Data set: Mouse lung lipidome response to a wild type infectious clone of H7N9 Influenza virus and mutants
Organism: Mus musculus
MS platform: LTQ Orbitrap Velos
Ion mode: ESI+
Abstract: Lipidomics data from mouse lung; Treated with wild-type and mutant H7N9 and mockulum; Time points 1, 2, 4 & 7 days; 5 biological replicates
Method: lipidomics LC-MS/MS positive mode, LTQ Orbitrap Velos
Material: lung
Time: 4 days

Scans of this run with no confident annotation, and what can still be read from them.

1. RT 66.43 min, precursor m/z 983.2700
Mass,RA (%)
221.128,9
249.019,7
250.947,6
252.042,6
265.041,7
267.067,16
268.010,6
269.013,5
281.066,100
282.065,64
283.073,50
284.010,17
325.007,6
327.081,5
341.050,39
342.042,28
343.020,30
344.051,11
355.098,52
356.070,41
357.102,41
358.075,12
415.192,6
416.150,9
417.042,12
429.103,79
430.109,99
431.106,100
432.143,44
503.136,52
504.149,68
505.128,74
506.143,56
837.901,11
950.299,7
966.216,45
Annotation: Reads as siloxane background ion. A better scan would help confirm this.

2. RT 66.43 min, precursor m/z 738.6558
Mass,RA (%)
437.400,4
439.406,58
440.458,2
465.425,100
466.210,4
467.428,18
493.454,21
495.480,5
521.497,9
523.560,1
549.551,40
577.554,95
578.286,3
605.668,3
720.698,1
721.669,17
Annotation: Composition C45H88NO6+; not identified further. A better scan would help confirm this.

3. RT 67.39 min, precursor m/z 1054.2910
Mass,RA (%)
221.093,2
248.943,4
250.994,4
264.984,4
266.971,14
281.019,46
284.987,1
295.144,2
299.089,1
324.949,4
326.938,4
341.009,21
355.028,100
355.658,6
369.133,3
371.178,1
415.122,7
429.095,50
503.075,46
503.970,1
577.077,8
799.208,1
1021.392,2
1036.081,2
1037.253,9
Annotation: Reads as siloxane background ion. A better scan would help confirm this.

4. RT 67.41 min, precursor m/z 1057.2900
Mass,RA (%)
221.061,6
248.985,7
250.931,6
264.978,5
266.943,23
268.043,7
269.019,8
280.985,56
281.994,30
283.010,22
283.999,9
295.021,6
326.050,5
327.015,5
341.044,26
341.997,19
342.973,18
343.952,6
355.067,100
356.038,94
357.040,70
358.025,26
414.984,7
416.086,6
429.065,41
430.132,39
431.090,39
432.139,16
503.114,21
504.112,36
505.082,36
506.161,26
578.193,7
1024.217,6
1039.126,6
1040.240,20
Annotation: Reads as siloxane background ion. A better scan would help confirm this.

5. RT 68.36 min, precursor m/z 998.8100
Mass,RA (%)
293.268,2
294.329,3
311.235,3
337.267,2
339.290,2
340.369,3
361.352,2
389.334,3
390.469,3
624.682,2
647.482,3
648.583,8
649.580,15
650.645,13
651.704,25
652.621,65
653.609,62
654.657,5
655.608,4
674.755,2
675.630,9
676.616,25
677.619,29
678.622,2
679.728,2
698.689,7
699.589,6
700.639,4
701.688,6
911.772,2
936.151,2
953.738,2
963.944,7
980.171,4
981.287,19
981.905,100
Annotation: Ion formula probably C65H108NO6+.

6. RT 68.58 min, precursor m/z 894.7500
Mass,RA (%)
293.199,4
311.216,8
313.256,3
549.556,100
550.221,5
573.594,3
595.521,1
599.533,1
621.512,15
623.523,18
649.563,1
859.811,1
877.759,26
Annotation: Ion formula probably C57H100NO6+.
Fragment ions: 549.556 = C37H73O2+; 621.512 = C41H67NO3+•; 623.523 = C38H71O6+

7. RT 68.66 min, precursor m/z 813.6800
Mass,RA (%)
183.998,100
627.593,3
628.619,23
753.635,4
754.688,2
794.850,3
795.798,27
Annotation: Ion formula probably C47H94N2O6P+. Much of the strong signal is not assigned to this ion.

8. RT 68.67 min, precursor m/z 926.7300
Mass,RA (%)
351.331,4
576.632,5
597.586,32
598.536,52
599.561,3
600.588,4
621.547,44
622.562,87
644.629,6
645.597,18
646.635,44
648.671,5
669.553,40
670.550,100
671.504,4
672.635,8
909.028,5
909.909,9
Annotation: Ion formula probably C57H101NO6P+. A better scan would help confirm this.
